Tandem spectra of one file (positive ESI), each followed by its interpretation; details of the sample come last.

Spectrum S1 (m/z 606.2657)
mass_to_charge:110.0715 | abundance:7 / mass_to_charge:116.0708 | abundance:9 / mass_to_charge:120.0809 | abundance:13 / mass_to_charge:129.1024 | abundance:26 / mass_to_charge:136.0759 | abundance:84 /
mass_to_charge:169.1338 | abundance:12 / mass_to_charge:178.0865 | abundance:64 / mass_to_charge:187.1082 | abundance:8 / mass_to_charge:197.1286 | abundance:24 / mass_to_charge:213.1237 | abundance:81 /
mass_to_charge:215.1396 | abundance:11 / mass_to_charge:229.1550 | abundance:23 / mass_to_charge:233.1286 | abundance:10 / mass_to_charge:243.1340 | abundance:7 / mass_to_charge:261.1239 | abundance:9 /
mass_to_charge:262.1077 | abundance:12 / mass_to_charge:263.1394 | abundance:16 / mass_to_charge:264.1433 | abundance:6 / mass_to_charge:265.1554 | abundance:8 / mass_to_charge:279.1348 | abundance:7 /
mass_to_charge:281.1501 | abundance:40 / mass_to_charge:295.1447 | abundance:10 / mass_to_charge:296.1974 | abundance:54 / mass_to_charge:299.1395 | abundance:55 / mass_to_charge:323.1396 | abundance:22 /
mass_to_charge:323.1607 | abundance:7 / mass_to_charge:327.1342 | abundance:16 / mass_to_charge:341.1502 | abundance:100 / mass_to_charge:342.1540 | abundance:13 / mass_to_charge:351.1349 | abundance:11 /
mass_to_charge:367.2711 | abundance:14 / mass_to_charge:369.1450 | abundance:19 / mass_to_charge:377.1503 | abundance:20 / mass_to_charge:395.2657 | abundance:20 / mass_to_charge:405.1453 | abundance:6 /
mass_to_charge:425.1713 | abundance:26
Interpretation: Fragments with one fitting formula: 169.1338 C9H17N2O+, 116.0708 C5H10NO2+, 110.0715 C5H8N3+. Candidate ion formulas, none certain: C29H40N3O11+, score 0.17. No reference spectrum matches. Eluted at 2.7 min.

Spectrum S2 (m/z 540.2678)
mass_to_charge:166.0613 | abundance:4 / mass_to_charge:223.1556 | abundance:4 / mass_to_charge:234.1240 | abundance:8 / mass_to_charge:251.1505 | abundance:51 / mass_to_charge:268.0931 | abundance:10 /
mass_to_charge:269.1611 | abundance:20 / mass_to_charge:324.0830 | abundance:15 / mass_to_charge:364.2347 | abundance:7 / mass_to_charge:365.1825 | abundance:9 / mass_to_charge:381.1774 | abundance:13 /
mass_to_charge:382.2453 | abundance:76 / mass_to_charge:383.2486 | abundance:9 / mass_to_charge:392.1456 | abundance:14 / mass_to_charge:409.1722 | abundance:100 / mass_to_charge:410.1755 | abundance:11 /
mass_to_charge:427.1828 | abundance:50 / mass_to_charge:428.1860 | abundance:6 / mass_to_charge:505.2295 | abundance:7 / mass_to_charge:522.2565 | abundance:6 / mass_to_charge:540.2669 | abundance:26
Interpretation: Best ion formula, uncertain: C24H38N5O9+. Estimated probability 0.75. Eluted at 2.7 min.
Annotated peaks: 540.2669: precursor; 522.2565: C24H36N5O8+ loss of H2O; 505.2295: C24H33N4O8+ loss of H2O + NH3; 427.1828: C18H27N4O8+; 409.1722: C18H25N4O7+; 392.1456: C18H22N3O7+; 381.1774: C17H25N4O6+; 365.1825: C17H25N4O5+; 364.2347: C18H30N5O3+; 324.0830: C13H14N3O7+; 269.1611: C12H21N4O3+; 268.0931: C11H14N3O5+; 251.1505: C12H19N4O2+; 234.1240: C12H16N3O2+; 223.1556: C11H19N4O+; 166.0613: C7H8N3O2+

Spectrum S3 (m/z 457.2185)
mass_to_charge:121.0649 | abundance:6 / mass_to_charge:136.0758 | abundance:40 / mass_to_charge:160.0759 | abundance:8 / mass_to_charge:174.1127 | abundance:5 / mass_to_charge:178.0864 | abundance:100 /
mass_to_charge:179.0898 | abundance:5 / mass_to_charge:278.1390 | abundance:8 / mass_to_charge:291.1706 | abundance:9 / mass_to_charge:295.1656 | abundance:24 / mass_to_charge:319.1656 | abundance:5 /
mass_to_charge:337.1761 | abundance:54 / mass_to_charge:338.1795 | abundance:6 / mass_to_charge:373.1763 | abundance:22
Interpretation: C21H33N2O9+; most likely C21H32N2O9 as [M+H]+. No structure assigned. Estimated probability 0.80. Eluted at 2.7 min.
Annotated peaks: 373.1763: C20H25N2O5+ loss of CH8O4; 337.1761: C17H25N2O5+; 319.1656: C17H23N2O4+; 295.1656: C15H23N2O4+; 291.1706: C16H23N2O3+; 278.1390: C15H20NO4+; 178.0864: C10H12NO2+; 174.1127: C8H16NO3+; 160.0759: C10H10NO+; 121.0649: C8H9O+

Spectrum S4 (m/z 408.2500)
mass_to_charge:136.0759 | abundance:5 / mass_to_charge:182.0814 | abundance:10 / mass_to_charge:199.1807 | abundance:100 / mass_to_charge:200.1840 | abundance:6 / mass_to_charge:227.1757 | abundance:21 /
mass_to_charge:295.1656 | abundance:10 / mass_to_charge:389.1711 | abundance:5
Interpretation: [M+H]+ of C21H33N3O5; a weak lead is Ile-Leu-Tyr, CCC(C)C(N)C(=O)NC(CC(C)C)C(=O)NC(Cc1ccc(O)cc1)C(=O)O or something close to it. Likely class: Polypeptides. Estimated probability 0.52. Eluted at 2.7 min.
Annotated peaks: 295.1656: C15H23N2O4+; 227.1757: C12H23N2O2+; 199.1807: C11H23N2O+; 182.0814: C9H12NO3+

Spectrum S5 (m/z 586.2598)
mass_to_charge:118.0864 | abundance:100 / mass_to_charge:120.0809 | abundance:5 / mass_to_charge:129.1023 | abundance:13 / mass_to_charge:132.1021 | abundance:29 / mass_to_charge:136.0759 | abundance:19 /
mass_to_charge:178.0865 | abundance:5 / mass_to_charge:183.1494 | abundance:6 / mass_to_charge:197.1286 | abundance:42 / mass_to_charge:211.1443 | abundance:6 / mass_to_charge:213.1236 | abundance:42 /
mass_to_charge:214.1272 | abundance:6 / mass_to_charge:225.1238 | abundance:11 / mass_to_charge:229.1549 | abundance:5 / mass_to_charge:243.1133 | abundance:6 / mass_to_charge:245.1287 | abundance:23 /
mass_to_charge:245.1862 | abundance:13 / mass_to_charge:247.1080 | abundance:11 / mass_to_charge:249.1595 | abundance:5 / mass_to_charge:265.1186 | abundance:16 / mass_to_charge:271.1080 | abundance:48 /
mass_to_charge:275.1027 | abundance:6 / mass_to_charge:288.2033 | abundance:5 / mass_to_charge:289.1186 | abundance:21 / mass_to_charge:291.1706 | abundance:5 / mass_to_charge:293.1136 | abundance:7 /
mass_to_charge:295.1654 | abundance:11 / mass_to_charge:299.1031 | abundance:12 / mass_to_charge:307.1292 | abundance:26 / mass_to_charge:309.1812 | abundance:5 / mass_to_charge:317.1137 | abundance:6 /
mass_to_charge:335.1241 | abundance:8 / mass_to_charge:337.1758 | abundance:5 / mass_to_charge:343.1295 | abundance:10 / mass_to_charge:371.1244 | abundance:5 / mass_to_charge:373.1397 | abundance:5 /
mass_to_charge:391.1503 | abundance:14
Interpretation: Fragments with one fitting formula: 132.1021 C6H14NO2+, 118.0864 C5H12NO2+. No confident formula. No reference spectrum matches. Eluted at 2.7 min.

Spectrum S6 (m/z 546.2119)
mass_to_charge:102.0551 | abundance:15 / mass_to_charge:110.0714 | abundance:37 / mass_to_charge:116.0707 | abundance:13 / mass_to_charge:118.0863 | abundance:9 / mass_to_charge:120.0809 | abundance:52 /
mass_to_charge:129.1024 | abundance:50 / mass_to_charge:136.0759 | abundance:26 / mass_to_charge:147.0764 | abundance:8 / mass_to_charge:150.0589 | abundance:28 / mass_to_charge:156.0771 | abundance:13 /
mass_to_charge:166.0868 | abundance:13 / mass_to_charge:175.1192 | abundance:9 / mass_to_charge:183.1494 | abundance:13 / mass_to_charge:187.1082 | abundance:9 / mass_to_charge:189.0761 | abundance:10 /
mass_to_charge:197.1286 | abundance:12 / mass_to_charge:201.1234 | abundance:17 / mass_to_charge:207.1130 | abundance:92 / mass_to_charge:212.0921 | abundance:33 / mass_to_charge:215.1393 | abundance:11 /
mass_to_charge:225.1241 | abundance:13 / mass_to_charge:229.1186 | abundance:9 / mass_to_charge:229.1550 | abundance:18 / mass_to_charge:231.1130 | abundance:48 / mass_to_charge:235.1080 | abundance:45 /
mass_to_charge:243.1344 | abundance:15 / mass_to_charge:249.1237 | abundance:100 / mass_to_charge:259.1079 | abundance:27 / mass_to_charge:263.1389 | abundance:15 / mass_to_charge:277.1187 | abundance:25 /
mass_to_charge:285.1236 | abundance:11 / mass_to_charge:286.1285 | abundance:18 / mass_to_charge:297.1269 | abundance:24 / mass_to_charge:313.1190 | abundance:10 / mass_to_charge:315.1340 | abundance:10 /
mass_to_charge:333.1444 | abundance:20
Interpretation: C23H36N3O10S+; most likely C23H35N3O10S as [M+H]+. No structure assigned. Estimated probability 0.83. Eluted at 2.7 min.
Annotated peaks: 333.1444: C17H21N2O5+; 315.1340: C17H19N2O4+; 286.1285: C13H20NO6+; 285.1236: C16H17N2O3+; 277.1187: C14H17N2O4+; 263.1389: C14H19N2O3+; 259.1079: C14H15N2O3+; 249.1237: C13H17N2O3+; 243.1344: C11H19N2O4+; 235.1080: C12H15N2O3+; 231.1130: C13H15N2O2+; 229.1550: C11H21N2O3+; 229.1186: C10H17N2O4+; 225.1241: C11H17N2O3+; 215.1393: C10H19N2O3+; 212.0921: C10H14NO4+; 207.1130: C11H15N2O2+; 201.1234: C9H17N2O3+; 197.1286: C10H17N2O2+; 189.0761: C8H13O5+; 187.1082: C8H15N2O3+; 183.1494: C10H19N2O+; 166.0868: C9H12NO2+; 156.0771: C6H10N3O2+; 150.0589: C5H12NO2S+; 147.0764: C5H11N2O3+; 118.0863: C5H12NO2+; 116.0707: C5H10NO2+; 110.0714: C5H8N3+; 102.0551: C4H8NO2+

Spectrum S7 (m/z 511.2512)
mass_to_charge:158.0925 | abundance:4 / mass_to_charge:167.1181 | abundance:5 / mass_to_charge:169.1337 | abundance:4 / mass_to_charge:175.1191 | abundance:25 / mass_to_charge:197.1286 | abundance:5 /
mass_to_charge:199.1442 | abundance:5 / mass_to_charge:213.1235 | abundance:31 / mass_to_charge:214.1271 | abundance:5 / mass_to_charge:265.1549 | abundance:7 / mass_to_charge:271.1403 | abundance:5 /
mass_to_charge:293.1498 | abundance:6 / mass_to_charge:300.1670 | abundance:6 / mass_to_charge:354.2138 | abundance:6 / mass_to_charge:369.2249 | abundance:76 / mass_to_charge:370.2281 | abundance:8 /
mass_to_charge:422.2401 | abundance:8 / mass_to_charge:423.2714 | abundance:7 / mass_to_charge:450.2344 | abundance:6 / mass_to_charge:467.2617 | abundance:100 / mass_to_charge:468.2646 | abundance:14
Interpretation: Precursor loses CO2 to 467.2617. No confident formula. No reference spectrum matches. Eluted at 2.7 min.

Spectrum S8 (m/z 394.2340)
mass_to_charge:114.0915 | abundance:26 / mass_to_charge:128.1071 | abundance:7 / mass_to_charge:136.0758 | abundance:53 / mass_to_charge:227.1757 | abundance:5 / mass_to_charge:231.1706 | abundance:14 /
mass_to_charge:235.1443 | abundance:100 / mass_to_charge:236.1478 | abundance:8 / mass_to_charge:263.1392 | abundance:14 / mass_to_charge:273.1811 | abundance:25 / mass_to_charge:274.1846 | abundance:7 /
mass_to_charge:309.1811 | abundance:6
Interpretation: [M+H]+ of C20H31N3O5; a weak lead is Tyr-Val-Ile, CCC(C)C(NC(=O)C(NC(=O)C(N)Cc1ccc(O)cc1)C(C)C)C(=O)O or something close to it. Estimated probability 0.52. Eluted at 2.7 min.
Possible structures for C20H31N3O5 [M+H]+ (probability): Tyr-Val-Leu, CC(C)CC(NC(=O)C(NC(=O)C(N)Cc1ccc(O)cc1)C(C)C)C(=O)O 0.11; Tyr-Val-Ile, CCC(C)C(NC(=O)C(NC(=O)C(N)Cc1ccc(O)cc1)C(C)C)C(=O)O 0.07; something else 0.82
Annotated peaks: 309.1811: C16H25N2O4+ loss of C4H7NO; 273.1811: C13H25N2O4+; 263.1392: C14H19N2O3+; 235.1443: C13H19N2O2+; 231.1706: C11H23N2O3+; 227.1757: C12H23N2O2+; 128.1071: C7H14NO+; 114.0915: C6H12NO+

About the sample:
Instrument: Q Exactive
Study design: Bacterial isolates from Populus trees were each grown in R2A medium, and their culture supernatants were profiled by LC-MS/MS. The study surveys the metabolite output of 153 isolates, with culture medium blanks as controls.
Extract: methanol-water (1:1)
Method: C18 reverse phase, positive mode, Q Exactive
Run type: medium control
Project: Populus trees 153 microbial isolates
Tags: Populus tree, Plant-microbiome
MassIVE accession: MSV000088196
